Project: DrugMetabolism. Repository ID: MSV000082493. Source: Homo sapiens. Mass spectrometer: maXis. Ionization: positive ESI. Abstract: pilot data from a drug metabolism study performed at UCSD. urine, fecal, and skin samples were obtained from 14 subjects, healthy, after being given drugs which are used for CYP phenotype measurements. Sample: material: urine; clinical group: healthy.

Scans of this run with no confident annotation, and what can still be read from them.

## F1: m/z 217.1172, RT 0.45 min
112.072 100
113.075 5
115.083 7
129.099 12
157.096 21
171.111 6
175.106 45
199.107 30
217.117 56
Likely 2,5-Bis(acetylamino)pentanoic acid, CC(=O)NCCCC(NC(C)=O)C(=O)O (C9H16N2O4, [M+H]+).

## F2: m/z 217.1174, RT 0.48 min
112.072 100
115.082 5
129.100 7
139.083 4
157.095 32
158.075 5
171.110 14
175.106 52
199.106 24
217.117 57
Likely 2,5-Bis(acetylamino)pentanoic acid, CC(=O)NCCCC(NC(C)=O)C(=O)O (C9H16N2O4, [M+H]+).

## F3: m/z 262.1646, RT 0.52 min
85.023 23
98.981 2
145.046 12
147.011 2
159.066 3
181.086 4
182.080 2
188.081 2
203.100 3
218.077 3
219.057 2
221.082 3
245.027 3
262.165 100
Best ion formula, uncertain: C12H24NO5+. A better scan would help confirm this.

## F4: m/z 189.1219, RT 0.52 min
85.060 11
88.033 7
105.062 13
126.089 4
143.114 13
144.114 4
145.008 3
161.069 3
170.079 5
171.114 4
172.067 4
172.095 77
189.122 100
C8H17N2O3+; most likely C8H16N2O3 as [M+H]+. No structure assigned. Confidence 0.86.
Fragment ions: 172.095: C8H14NO3+ loss of NH3; 189.122: C8H17N2O3+ (precursor)

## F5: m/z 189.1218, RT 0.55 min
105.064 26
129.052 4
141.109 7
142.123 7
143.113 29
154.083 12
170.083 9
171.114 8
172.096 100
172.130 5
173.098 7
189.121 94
C8H17N2O3+; most likely C8H16N2O3 as [M+H]+. No structure assigned. A better scan would help confirm this. Confidence 0.82.
Fragment ions: 105.064: C3H9N2O2+ loss of C5H8O; 172.096: C8H14NO3+ loss of NH3; 189.121: C8H17N2O3+ (precursor)

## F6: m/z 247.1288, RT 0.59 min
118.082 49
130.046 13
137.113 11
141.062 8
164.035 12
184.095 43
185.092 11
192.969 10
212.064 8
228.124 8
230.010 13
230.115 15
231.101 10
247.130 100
Best ion formula, uncertain: C10H19N2O5+.

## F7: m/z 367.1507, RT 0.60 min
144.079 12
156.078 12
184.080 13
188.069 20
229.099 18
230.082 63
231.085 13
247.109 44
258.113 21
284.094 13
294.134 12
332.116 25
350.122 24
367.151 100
Tentatively Tryptophan 2-C-mannoside, NC(Cc1c(C2OC(CO)C(O)C(O)C2O)[nH]c2ccccc12)C(=O)O or a related isomer (C17H22N2O7, [M+H]+). Confidence 0.66.
Possible structures for C17H22N2O7 [M+H]+ (probability): Tryptophan 2-C-mannoside, NC(Cc1c(C2OC(CO)C(O)C(O)C2O)[nH]c2ccccc12)C(=O)O: 40%; O=C(O)C1Cc2c([nH]c3ccccc23)C(C(O)C(O)C(O)C(O)CO)N1: 9%; other: 51%
Fragment ions: 144.079: C10H10N+; 184.080: C5H14NO6+ loss of C12H9NO; 188.069: C11H10NO2+ loss of C6H13NO5; 229.099: C13H13N2O2+ loss of C4H10O5; 230.082: C13H12NO3+ loss of C4H11NO4; 247.109: C13H15N2O3+ loss of C4H8O4; 258.113: C15H16NO3+ loss of C2H7NO4; 294.134: C15H20NO5+ loss of C2H3NO2; 350.122: C17H20NO7+ loss of NH3; 367.151: C17H23N2O7+ (precursor)

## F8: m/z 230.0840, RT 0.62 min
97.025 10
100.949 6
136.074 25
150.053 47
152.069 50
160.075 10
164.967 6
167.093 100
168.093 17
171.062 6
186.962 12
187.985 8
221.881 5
C10H16NO3S+; most likely C10H15NO3S as [M+H]+. No structure assigned. Likely class: Pyridines and derivatives. A better scan would help confirm this. Confidence 0.89.
Fragment ions: 136.074: C8H10NO+ loss of C2H6O2S; 150.053: C8H8NO2+ loss of C2H8OS; 152.069: C8H10NO2+ loss of C2H6OS; 160.075: C10H10NO+ loss of H6O2S

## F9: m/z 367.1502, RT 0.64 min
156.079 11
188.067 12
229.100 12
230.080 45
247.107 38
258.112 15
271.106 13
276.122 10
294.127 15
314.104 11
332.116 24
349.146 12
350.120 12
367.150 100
Tentatively Tryptophan 2-C-mannoside, NC(Cc1c(C2OC(CO)C(O)C(O)C2O)[nH]c2ccccc12)C(=O)O or a related isomer (C17H22N2O7, [M+H]+). Confidence 0.66.
Possible structures for C17H22N2O7 [M+H]+ (probability): Tryptophan 2-C-mannoside, NC(Cc1c(C2OC(CO)C(O)C(O)C2O)[nH]c2ccccc12)C(=O)O: 40%; O=C(O)C1Cc2c([nH]c3ccccc23)C(C(O)C(O)C(O)C(O)CO)N1: 9%; other: 51%
Fragment ions: 156.079: C11H10N+; 229.100: C6H17N2O7+ loss of C11H6; 230.080: C13H12NO3+ loss of C4H11NO4; 247.107: C13H15N2O3+ loss of C4H8O4; 258.112: C15H16NO3+ loss of C2H7NO4; 271.106: C15H15N2O3+ loss of C2H8O4; 276.122: C15H18NO4+ loss of C2H5NO3; 350.120: C17H20NO7+ loss of NH3; 367.150: C17H23N2O7+ (precursor)

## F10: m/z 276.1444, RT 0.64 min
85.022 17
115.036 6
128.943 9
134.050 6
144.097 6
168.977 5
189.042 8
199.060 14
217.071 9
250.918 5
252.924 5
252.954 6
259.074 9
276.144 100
Best ion formula, uncertain: C12H22NO6+. A better scan would help confirm this.

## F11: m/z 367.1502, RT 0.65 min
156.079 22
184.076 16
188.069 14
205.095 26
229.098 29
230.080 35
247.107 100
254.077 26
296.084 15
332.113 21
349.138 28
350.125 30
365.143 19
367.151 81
Tentatively Tryptophan 2-C-mannoside, NC(Cc1c(C2OC(CO)C(O)C(O)C2O)[nH]c2ccccc12)C(=O)O or a related isomer (C17H22N2O7, [M+H]+). Confidence 0.58.
Possible structures for C17H22N2O7 [M+H]+ (probability): Tryptophan 2-C-mannoside, NC(Cc1c(C2OC(CO)C(O)C(O)C2O)[nH]c2ccccc12)C(=O)O: 45%; 1-beta-D-Glucopyranosyl-L-tryptophan, NC(Cc1cn(C2OC(CO)C(O)C(O)C2O)c2ccccc12)C(=O)O: 7%; other: 48%
Fragment ions: 156.079: C11H10N+; 184.076: C12H10NO+ loss of C5H13NO6; 188.069: C11H10NO2+ loss of C6H13NO5; 205.095: C11H13N2O2+ loss of C6H10O5; 229.098: C13H13N2O2+ loss of C4H10O5; 230.080: C13H12NO3+ loss of C4H11NO4; 247.107: C13H15N2O3+ loss of C4H8O4; 332.113: C17H18NO6+ loss of H2O + NH3; 349.138: C17H21N2O6+ loss of H2O; 350.125: C17H20NO7+ loss of NH3; 367.151: C17H23N2O7+ (precursor)

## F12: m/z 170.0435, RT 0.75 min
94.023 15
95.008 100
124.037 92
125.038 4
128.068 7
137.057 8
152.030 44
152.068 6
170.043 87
Best ion formula, uncertain: C7H8NO4+. A better scan would help confirm this.

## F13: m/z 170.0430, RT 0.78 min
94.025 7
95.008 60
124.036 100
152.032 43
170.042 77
Best ion formula, uncertain: C7H8NO4+. A better scan would help confirm this.

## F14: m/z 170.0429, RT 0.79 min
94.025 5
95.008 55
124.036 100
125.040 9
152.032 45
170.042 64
Losses from the precursor: H2O to 152.032, CH2O2 to 124.036. No formula scored well. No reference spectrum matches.

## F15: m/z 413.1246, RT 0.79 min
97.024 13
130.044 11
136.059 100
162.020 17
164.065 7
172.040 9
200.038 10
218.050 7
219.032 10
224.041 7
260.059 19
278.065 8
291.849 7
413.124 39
Best ion formula, uncertain: C15H21N6O6S+. Confidence 0.56.
Possible structures for C15H20N6O6S [M+H]+ (probability): CC(=O)NC(CSCC1OC(n2cnc3c(N)ncnc32)C(O)C1O)C(=O)O (in silico): 11%; other: 89%
Fragment ions: 136.059: C4H10NO4+; 164.065: C4H10N3O4+; 224.041: C7H6N5O4+ loss of C8H15NO2S; 413.124: C15H21N6O6S+ (precursor)

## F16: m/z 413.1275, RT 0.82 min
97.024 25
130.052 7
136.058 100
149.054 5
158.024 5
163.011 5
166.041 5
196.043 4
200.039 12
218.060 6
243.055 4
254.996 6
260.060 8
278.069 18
C15H21N6O6S+; most likely C15H20N6O6S as [M+H]+. No structure assigned. Likely class: 5'-deoxyribonucleosides. A better scan would help confirm this. Confidence 0.90.
Possible structures for C15H20N6O6S [M+H]+ (probability): CC(=O)NC(CSCC1OC(n2cnc3c(N)ncnc32)C(O)C1O)C(=O)O (in silico): 17%; other: 83%
Fragment ions: 243.055: C8H11N4O3S+ loss of C7H10N2O3; 254.996: C10H7O6S+ loss of C5H14N6

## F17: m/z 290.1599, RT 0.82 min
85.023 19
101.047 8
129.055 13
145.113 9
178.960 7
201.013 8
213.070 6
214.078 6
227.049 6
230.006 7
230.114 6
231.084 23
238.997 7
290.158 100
Best ion formula, uncertain: C13H24NO6+. A better scan would help confirm this.

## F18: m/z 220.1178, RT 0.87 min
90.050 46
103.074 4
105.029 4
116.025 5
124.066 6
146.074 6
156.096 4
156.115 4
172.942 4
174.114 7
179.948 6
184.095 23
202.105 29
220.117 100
Composition C9H18NO5+; not identified further. A better scan would help confirm this.

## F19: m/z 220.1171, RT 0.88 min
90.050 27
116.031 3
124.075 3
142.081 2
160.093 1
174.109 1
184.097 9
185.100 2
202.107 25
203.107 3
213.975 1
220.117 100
Composition C9H18NO5+; not identified further. Likely class: Organooxygen compounds. A better scan would help confirm this. Confidence 0.98.
Fragment ions: 124.075: C7H10NO+ loss of C2H8O4; 184.097: C9H14NO3+ loss of 2 H2O; 202.107: C9H16NO4+ loss of H2O; 220.117: C9H18NO5+ (precursor)

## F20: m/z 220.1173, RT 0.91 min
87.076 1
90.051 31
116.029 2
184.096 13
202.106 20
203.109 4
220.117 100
Composition C9H18NO5+; not identified further. A better scan would help confirm this.

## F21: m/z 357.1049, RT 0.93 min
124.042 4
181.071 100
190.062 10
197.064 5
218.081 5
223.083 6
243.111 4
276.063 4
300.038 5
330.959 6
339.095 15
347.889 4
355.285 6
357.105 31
Losses from the precursor: H2O to 339.095, C6H8O6 to 181.071. Formula candidates: C13H17N4O8+ (score 0.15, explains 71%). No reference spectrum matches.

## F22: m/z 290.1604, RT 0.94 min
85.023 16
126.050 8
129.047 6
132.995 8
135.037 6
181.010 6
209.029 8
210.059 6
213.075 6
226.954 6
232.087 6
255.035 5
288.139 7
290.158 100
Best ion formula, uncertain: C13H24NO6+. A better scan would help confirm this.

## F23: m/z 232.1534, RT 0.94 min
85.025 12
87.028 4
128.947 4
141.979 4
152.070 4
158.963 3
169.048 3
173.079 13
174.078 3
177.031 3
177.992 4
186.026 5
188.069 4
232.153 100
Best ion formula, uncertain: C11H22NO4+.

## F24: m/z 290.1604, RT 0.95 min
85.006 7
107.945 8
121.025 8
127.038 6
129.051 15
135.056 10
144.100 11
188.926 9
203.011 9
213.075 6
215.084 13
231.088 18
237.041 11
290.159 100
Composition C13H24NO6+; not identified further. A better scan would help confirm this.

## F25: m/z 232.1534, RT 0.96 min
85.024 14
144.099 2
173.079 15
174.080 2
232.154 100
Composition C11H22NO4+; not identified further.

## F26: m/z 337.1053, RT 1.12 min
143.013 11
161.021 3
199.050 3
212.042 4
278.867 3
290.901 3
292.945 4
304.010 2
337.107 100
Likely Diethylene glycol dibenzoate, O=C(OCCOCCOC(=O)c1ccccc1)c1ccccc1 (C18H18O5, [M+Na]+). This ion alone may not settle the call. Confidence 0.81.

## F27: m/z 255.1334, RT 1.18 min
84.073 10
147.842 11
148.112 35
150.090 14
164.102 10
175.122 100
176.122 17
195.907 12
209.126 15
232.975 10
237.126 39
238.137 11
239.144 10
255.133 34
Tentatively pyrraline, NC(CCCCn1c(C=O)ccc1CO)C(=O)O (C12H18N2O4, [M+H]+). Confidence 0.51.
Possible structures for C12H18N2O4 [M+H]+ (probability): pyrraline, NC(CCCCn1c(C=O)ccc1CO)C(=O)O: 51%; other: 49%
Fragment ions: 148.112: C10H14N+ loss of C2H5NO4; 150.090: C9H12NO+ loss of C3H7NO3; 175.122: C11H15N2+ loss of CH4O4; 209.126: C11H17N2O2+ loss of CH2O2; 255.133: C12H19N2O4+ (precursor)

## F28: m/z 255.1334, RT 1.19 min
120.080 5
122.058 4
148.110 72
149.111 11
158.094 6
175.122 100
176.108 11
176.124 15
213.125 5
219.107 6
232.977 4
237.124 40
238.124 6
Tentatively pyrraline, NC(CCCCn1c(C=O)ccc1CO)C(=O)O (C12H18N2O4, [M+H]+). Likely class: Carboxylic acids and derivatives. Confidence 0.65.
Possible structures for C12H18N2O4 [M+H]+ (probability): pyrraline, NC(CCCCn1c(C=O)ccc1CO)C(=O)O: 65%; NCCCCC(C(=O)O)n1c(C=O)ccc1CO (in silico): 3%; other: 32%
Fragment ions: 120.080: C8H10N+ loss of C4H9NO4; 122.058: C7H8NO+ loss of C5H11NO3; 158.094: C11H12N+ loss of CH7NO4; 175.122: C11H15N2+ loss of CH4O4; 176.108: C11H14NO+ loss of CH5NO3; 237.124: C12H17N2O3+ loss of H2O

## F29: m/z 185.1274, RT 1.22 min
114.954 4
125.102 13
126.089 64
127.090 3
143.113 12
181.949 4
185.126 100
Composition C9H17N2O2+; not identified further. A better scan would help confirm this.
